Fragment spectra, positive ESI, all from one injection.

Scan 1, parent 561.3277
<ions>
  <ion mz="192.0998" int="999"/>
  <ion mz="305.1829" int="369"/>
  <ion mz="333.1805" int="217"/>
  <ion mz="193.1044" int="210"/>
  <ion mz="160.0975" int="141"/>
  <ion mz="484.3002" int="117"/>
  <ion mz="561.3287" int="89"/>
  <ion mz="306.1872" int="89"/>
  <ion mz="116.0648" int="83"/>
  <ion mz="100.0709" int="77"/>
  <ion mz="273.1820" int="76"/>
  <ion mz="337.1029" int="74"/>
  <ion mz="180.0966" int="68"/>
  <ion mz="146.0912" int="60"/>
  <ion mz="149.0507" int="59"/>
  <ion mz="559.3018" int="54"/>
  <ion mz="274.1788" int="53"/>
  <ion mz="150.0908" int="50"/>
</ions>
Likely formula C29H44N4O7 ([M+H]+, ion C29H45N4O7+). (p = 0.86). It comes off at 248 s.
Peak assignments: 146.0912: C5H12N3O2+; 150.0908: C9H12NO+; 160.0975: C10H12N2+•; 180.0966: C5H14N3O4+; 192.0998: C11H14NO2+; 273.1820: C18H25O2+; 274.1788: C17H24NO2+; 305.1829: C17H25N2O3+; 561.3287: precursor

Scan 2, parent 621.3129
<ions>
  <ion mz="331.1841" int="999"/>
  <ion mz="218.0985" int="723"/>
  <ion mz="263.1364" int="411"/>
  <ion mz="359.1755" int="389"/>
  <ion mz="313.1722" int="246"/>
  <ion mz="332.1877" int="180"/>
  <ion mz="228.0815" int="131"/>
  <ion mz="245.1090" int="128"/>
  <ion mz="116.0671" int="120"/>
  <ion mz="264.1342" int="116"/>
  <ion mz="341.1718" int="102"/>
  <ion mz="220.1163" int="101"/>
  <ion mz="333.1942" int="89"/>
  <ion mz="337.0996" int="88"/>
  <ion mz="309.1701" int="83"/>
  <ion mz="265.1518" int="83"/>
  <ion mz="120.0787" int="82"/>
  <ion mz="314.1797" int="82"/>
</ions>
Likely formula C30H44N4O10 ([M+H]+, ion C30H45N4O10+). (p = 0.84). It comes off at 237 s.
Peak assignments: 120.0787: C8H10N+; 220.1163: C9H18NO5+; 245.1090: C10H17N2O5+; 263.1364: C14H19N2O3+; 264.1342: C18H18NO+; 265.1518: C14H21N2O3+; 313.1722: C15H25N2O5+; 331.1841: C15H27N2O6+; 333.1942: C22H25N2O+

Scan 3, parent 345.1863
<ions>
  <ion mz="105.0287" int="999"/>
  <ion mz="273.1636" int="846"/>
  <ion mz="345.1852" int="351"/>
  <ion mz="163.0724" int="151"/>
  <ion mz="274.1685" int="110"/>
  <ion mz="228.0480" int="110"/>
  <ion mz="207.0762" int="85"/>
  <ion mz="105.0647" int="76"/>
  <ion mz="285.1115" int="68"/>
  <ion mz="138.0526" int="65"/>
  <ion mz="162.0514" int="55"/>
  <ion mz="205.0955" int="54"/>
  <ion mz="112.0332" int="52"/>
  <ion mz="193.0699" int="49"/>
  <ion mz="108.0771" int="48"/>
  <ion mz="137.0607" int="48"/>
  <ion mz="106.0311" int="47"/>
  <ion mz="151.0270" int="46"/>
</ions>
Composition C15H30NaO7+; not identified further. A better scan would help confirm this. It comes off at 238 s.

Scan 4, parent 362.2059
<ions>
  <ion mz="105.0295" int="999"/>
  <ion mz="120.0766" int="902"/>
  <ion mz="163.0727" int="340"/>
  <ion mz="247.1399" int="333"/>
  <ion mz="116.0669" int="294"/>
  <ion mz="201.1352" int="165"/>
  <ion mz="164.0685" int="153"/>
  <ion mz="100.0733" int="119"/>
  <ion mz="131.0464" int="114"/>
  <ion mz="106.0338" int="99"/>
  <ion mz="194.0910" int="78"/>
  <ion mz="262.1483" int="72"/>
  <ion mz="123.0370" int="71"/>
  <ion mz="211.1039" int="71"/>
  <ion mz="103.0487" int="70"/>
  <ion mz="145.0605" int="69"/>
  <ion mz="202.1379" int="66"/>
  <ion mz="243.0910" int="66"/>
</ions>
Likely formula C19H27N3O4 ([M+H]+, ion C19H28N3O4+). A better scan would help confirm this. (p = 0.73). It comes off at 201 s.
Peak assignments: 103.0487: C3H7N2O2+; 131.0464: C7H5N3+•; 163.0727: C10H11O2+ loss of C9H17N3O2; 164.0685: C9H10NO2+ loss of C10H18N2O2; 194.0910: C9H12N3O2+ loss of C10H16O2; 201.1352: C13H17N2+ loss of C6H11NO4; 211.1039: C10H15N2O3+ loss of C9H13NO; 247.1399: C14H19N2O2+ loss of C5H9NO2

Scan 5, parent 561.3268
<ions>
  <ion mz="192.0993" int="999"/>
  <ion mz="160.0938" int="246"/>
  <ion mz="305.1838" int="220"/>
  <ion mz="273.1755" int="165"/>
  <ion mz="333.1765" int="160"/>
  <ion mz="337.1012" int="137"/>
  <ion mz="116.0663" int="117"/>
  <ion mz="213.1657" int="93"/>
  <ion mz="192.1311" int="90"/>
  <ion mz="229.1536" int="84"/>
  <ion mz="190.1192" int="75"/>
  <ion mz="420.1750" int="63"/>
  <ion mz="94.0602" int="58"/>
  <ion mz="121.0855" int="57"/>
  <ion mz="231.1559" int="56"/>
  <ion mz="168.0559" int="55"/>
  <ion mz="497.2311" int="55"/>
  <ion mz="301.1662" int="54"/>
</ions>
Likely formula C29H44N4O7 ([M+H]+, ion C29H45N4O7+). A better scan would help confirm this. (p = 0.87). It comes off at 249 s.
Peak assignments: 121.0855: C5H13O3+; 192.0993: C11H14NO2+; 192.1311: C7H18N3O3+; 229.1536: C11H21N2O3+; 231.1559: C12H23O4+; 301.1662: C21H21N2+; 305.1838: C17H25N2O3+; 333.1765: C18H25N2O4+; 337.1012: C15H17N2O7+

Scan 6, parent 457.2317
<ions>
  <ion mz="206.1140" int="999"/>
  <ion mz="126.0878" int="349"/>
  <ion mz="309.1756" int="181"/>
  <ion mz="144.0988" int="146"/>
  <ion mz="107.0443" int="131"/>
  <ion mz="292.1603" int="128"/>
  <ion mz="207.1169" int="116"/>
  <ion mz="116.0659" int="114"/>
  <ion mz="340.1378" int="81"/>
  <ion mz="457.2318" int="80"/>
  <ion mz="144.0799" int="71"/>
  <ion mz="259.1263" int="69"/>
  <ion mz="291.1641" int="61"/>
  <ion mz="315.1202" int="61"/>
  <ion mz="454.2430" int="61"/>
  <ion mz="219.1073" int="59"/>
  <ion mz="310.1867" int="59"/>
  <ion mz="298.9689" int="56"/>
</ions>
Ion formula probably C25H33N2O6+. (p = 0.66). It comes off at 240 s.
Chance of each structure for C25H32N2O6 [M+H]+: Vindoline, CCC12C=CCN3CCC4(c5ccc(OC)cc5N(C)C4C(O)(C(=O)OC)C1OC(C)=O)C32, p=23%; none of these, p=77%
Peak assignments: 107.0443: C2H7N2O3+; 144.0799: C10H10N+; 206.1140: C12H16NO2+; 259.1263: C11H19N2O5+ loss of C14H14O; 309.1756: C16H25N2O4+ loss of C9H8O2; 315.1202: C18H19O5+ loss of C7H14N2O; 457.2318: precursor

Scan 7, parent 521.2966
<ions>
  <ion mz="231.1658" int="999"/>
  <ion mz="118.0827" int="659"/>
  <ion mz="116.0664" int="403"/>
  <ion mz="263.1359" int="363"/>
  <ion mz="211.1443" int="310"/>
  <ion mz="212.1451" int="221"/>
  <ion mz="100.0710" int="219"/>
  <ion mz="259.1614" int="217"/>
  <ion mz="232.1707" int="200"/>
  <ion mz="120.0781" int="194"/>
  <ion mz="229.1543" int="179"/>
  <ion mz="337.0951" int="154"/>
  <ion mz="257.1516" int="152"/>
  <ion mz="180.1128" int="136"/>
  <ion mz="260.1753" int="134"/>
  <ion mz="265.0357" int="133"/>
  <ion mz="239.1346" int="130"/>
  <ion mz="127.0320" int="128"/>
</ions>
Likely formula C26H40N4O7 ([M+H]+, ion C26H41N4O7+). A better scan would help confirm this. (p = 0.77). It comes off at 227 s.
Peak assignments: 180.1128: C11H16O2+•; 211.1443: C16H19+; 229.1543: C14H19N3+•; 257.1516: C17H21O2+; 259.1614: C12H23N2O4+; 260.1753: C17H24O2+•; 263.1359: C14H19N2O3+

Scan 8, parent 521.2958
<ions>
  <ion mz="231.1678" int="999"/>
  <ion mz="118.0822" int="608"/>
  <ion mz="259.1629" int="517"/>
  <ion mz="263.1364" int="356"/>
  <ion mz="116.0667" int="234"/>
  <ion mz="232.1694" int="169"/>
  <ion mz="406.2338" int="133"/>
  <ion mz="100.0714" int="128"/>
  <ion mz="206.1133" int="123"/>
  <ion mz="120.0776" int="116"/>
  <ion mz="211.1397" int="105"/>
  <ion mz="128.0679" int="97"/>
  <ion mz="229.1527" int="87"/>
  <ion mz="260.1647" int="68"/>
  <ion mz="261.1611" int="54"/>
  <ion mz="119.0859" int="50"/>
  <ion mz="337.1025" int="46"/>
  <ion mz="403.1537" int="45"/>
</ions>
Ion formula probably C26H41N4O7+. (p = 0.66). It comes off at 221 s.
Peak assignments: 229.1527: C11H21N2O3+; 231.1678: C11H23N2O3+; 259.1629: C12H23N2O4+; 261.1611: C20H21+; 263.1364: C14H19N2O3+; 406.2338: C24H30N4O2+•

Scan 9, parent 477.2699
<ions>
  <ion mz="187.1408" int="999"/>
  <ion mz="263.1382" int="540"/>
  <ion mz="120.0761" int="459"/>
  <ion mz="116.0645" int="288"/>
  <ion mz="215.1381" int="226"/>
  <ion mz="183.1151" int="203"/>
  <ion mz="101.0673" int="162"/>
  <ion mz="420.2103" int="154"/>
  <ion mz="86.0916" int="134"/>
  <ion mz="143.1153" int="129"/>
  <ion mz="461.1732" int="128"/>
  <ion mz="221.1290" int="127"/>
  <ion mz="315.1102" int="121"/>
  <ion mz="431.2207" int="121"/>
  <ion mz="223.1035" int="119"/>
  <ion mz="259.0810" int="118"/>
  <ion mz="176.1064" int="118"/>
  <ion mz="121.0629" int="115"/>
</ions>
Ion formula probably C24H37N4O6+. (p = 0.58). It comes off at 220 s.
Peak assignments: 120.0761: C3H10N3O2+; 121.0629: C8H9O+; 143.1153: C7H15N2O+; 183.1151: C14H15+; 187.1408: C9H19N2O2+; 215.1381: C10H19N2O3+; 221.1290: C17H17+; 420.2103: C21H30N3O6+ loss of C3H7N

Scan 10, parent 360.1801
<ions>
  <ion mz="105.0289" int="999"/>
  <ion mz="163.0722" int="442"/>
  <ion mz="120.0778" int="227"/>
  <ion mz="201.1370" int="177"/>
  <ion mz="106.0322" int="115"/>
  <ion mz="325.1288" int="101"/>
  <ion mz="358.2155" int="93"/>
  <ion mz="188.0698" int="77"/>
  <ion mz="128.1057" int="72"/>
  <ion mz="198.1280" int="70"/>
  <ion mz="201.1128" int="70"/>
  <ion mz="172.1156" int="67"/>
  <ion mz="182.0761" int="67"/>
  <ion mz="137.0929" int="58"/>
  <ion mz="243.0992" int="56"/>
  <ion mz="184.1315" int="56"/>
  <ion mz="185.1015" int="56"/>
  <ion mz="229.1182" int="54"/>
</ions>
Ion formula probably C20H26NO5+. Much of the strong signal is not assigned to this ion. It comes off at 204 s.

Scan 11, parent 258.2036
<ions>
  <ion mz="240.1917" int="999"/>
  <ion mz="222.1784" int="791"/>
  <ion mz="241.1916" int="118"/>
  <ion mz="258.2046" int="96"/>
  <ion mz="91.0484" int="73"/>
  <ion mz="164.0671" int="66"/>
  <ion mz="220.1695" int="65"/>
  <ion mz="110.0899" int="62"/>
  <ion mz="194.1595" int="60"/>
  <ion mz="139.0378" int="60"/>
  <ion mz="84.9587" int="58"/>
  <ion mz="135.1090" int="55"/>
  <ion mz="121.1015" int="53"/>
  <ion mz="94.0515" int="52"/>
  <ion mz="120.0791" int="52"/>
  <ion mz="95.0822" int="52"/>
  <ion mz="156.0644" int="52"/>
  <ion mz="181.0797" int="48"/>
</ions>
Losses from the precursor: H2O to 240.1917. It comes off at 200 s.

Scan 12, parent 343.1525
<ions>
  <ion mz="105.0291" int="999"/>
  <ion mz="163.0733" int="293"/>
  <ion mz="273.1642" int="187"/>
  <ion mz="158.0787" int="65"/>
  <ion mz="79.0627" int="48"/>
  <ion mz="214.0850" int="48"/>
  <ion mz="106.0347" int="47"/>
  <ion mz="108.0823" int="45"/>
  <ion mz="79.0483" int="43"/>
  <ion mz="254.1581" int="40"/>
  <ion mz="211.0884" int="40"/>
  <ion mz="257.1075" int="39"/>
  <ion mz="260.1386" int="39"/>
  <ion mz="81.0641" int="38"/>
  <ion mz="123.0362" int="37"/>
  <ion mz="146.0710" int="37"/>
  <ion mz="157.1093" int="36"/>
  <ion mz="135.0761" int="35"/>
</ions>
Ion formula probably C20H23O5+. Much of the strong signal is not assigned to this ion. It comes off at 242 s.

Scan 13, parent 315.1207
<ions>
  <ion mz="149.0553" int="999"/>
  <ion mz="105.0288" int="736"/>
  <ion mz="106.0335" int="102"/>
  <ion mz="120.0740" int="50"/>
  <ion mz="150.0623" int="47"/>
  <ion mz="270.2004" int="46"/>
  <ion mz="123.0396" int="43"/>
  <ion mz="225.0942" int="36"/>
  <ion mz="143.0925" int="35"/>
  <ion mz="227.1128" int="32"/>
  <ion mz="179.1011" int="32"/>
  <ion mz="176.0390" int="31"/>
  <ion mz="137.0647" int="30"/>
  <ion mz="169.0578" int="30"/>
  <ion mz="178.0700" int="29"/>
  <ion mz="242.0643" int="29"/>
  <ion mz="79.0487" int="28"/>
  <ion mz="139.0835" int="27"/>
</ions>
Composition C18H19O5+; not identified further. Much of the strong signal is not assigned to this ion. It comes off at 225 s.

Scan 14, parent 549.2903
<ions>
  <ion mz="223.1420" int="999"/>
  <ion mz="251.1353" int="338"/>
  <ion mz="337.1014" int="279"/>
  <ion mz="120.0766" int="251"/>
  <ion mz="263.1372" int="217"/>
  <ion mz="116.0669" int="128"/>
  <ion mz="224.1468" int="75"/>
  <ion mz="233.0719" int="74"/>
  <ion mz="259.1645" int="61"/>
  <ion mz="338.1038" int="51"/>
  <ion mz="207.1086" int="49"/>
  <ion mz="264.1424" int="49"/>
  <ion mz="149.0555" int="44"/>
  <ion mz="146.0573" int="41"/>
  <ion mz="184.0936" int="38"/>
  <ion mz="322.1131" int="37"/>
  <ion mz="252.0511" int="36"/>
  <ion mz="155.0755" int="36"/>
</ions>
Likely formula C27H40N4O8 ([M+H]+, ion C27H41N4O8+). A better scan would help confirm this. (p = 0.79). It comes off at 213 s.
Peak assignments: 223.1420: C12H19N2O2+; 251.1353: C13H19N2O3+; 263.1372: C14H19N2O3+; 337.1014: C15H17N2O7+

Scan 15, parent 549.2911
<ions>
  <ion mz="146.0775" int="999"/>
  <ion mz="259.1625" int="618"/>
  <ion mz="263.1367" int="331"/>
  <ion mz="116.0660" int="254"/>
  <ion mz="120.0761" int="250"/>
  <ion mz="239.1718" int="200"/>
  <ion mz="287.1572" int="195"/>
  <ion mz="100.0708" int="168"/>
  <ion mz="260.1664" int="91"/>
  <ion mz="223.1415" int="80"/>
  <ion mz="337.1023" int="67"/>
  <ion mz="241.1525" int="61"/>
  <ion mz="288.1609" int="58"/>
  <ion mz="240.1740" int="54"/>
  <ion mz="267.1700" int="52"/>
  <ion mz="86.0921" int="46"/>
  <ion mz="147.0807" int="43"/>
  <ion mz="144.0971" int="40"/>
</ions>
Ion formula probably C27H41N4O8+. (p = 0.63). It comes off at 225 s.
Peak assignments: 120.0761: C3H10N3O2+; 223.1415: C12H19N2O2+; 239.1718: C13H23N2O2+; 241.1525: C12H21N2O3+; 259.1625: C12H23N2O4+; 263.1367: C14H19N2O3+; 287.1572: C13H23N2O5+

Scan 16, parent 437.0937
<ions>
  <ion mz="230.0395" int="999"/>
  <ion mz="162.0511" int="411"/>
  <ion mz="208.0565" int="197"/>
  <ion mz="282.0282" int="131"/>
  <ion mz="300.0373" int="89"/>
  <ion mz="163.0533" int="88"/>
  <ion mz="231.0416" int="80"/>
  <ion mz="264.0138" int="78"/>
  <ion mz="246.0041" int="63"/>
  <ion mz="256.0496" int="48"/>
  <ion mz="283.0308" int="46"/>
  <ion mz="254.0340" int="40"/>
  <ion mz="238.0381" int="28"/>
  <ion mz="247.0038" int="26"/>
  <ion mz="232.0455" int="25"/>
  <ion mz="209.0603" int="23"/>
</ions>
Ion formula probably C20H18N2NaO8+. (p = 0.87). It comes off at 174 s.
Peak assignments: 162.0511: C7H9NNaO2+; 208.0565: C8H11NNaO4+; 230.0395: C10H9NNaO4+

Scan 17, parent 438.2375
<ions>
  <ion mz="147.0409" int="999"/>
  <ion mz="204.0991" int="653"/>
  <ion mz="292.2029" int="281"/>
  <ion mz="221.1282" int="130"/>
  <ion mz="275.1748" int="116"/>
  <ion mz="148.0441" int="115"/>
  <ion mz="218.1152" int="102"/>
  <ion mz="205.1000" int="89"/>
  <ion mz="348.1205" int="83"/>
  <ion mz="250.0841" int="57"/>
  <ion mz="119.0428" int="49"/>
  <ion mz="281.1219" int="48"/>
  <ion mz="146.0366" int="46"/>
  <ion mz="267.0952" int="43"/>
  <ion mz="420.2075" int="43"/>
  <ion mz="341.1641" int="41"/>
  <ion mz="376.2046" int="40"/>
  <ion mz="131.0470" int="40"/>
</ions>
Likely Dicoumaroyl Spermidine, O=C(C=Cc1ccc(O)cc1)NCCCCNCCCNC(=O)C=Cc1ccc(O)cc1 (C25H31N3O4, [M+H]+). (p = 0.75). It comes off at 223 s.
Chance of each structure for C25H31N3O4 [M+H]+: Dicoumaroyl Spermidine, O=C(C=Cc1ccc(O)cc1)NCCCCNCCCNC(=O)C=Cc1ccc(O)cc1, p=75%; O=C1CC(c2ccc(O)cc2)NCCCN(C(=O)C=Cc2ccc(O)cc2)CCCCN1, p=7%; none of these, p=18%
Peak assignments: 119.0428: C3H7N2O3+; 147.0409: C7H5N3O+•; 204.0991: C12H14NO2+; 218.1152: C13H16NO2+; 250.0841: C16H12NO2+ loss of C9H20N2O2; 275.1748: C21H23+ loss of C4H9N3O4; 292.2029: C21H26N+ loss of C4H6N2O4

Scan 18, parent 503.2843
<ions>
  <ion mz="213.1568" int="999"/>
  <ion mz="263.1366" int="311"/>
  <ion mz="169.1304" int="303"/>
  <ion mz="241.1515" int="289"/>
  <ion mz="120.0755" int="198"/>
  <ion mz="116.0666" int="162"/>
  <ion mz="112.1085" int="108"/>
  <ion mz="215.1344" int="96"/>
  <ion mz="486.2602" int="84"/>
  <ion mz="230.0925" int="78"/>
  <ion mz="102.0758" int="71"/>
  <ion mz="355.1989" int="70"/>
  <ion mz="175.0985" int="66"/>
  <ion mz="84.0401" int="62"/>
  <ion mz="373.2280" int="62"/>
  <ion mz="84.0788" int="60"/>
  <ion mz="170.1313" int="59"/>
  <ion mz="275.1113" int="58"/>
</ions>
Ion formula probably C26H39N4O6+. (p = 0.53). It comes off at 235 s.
Peak assignments: 84.0788: C5H10N+; 120.0755: C3H10N3O2+; 213.1568: C11H21N2O2+; 230.0925: C17H12N+; 241.1515: C12H21N2O3+; 263.1366: C14H19N2O3+; 275.1113: C13H15N4O3+; 355.1989: C21H27N2O3+ loss of C5H12N2O3; 373.2280: C18H33N2O6+ loss of C8H6N2

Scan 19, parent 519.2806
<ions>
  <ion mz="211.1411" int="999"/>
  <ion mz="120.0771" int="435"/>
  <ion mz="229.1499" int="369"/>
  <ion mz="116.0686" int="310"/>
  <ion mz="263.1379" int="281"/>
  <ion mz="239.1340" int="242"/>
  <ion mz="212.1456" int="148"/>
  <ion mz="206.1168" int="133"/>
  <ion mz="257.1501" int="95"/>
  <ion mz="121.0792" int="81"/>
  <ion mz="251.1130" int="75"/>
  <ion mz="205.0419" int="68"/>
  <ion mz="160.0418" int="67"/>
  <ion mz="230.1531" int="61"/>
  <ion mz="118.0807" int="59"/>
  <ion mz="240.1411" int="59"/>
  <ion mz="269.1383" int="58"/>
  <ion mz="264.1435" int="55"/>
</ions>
Likely formula C26H38N4O7 ([M+H]+, ion C26H39N4O7+). Class: Carboxylic acids and derivatives. (p = 0.89). It comes off at 217 s.
Peak assignments: 116.0686: C5H10NO2+; 205.0419: C6H9N2O6+; 211.1411: C11H19N2O2+; 240.1411: C9H22NO6+; 257.1501: C17H21O2+

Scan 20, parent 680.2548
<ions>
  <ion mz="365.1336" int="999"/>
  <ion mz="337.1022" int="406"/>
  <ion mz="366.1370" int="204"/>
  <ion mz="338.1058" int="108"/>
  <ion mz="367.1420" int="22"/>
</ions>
Tentative formulas, best first: C32H42NO15+ 0.30. It comes off at 219 s.

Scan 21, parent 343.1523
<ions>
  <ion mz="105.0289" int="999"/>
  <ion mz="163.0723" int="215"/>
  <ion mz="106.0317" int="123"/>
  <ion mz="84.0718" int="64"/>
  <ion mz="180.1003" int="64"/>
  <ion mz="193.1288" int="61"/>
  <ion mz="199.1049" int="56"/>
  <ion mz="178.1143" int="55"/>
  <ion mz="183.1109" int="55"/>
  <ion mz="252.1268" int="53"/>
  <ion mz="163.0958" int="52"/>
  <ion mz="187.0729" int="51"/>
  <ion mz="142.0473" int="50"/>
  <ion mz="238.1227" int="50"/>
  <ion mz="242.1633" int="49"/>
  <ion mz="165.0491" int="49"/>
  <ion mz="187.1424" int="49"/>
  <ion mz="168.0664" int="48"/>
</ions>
Composition C20H23O5+; not identified further. A better scan would help confirm this. Much of the strong signal is not assigned to this ion. It comes off at 196 s.

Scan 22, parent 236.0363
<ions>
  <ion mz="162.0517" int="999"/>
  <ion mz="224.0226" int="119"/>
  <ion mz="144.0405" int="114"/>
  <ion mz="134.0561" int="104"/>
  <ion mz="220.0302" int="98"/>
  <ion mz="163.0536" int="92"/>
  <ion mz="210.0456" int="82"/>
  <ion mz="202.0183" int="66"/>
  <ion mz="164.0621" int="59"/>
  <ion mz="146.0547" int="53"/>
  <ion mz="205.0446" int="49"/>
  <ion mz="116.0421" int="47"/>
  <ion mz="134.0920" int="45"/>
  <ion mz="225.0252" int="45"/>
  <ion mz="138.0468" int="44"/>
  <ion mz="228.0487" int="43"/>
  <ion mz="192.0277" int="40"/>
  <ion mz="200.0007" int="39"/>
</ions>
Ion formula probably C11H10NO3S+. A better scan would help confirm this. Much of the strong signal is not assigned to this ion. It comes off at 175 s.

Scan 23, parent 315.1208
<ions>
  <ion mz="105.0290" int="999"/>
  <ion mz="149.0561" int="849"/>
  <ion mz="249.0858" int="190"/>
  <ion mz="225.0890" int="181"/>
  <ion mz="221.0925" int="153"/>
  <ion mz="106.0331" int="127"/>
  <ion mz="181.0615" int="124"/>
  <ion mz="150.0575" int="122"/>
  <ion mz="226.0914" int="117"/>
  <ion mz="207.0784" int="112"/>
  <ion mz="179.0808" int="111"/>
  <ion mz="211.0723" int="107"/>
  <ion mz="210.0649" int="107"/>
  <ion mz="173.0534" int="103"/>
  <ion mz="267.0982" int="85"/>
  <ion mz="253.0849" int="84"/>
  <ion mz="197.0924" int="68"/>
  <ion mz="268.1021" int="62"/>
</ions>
Composition C18H19O5+; not identified further. Much of the strong signal is not assigned to this ion. It comes off at 245 s.

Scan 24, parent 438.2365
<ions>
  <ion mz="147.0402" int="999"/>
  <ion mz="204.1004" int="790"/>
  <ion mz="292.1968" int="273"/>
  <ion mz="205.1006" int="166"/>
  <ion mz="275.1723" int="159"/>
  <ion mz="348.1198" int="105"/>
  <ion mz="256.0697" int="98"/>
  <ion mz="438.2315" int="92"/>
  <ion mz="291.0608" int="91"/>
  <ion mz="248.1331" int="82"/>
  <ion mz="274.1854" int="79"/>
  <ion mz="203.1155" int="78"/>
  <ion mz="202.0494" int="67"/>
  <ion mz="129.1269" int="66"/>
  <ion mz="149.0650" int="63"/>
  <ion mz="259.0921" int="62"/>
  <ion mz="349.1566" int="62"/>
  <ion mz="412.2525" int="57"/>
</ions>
Likely Dicoumaroyl Spermidine, O=C(C=Cc1ccc(O)cc1)NCCCCNCCCNC(=O)C=Cc1ccc(O)cc1 (C25H31N3O4, [M+H]+). (p = 0.73). It comes off at 221 s.
Chance of each structure for C25H31N3O4 [M+H]+: Dicoumaroyl Spermidine, O=C(C=Cc1ccc(O)cc1)NCCCCNCCCNC(=O)C=Cc1ccc(O)cc1, p=73%; O=C1CC(c2ccc(O)cc2)NCCCN(C(=O)C=Cc2ccc(O)cc2)CCCCN1, p=7%; none of these, p=20%
Peak assignments: 129.1269: C8H17O+; 147.0402: C7H5N3O+•; 203.1155: C12H15N2O+; 204.1004: C12H14NO2+; 256.0697: C13H10N3O3+ loss of C12H22O; 275.1723: C16H23N2O2+ loss of C9H9NO2; 292.1968: C16H26N3O2+ loss of C9H6O2; 438.2315: precursor

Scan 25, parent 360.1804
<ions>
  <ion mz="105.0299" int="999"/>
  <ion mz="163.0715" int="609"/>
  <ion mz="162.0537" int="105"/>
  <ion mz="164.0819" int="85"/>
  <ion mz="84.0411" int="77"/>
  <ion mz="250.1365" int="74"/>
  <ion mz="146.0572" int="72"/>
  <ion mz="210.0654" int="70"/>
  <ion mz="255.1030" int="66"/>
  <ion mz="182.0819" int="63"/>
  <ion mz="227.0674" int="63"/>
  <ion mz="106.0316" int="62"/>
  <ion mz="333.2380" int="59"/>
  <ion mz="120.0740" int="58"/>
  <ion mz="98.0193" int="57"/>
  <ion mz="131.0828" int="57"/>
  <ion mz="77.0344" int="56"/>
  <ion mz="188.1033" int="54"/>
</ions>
Composition C20H26NO5+; not identified further. A better scan would help confirm this. Much of the strong signal is not assigned to this ion. It comes off at 193 s.

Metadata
Sample origin: Mus musculus
Instrument: maXis
Material: feces
Strain: C57BL/6NHsd
Title: Letrozole Treated Mice Fecal Metabolome
Accession: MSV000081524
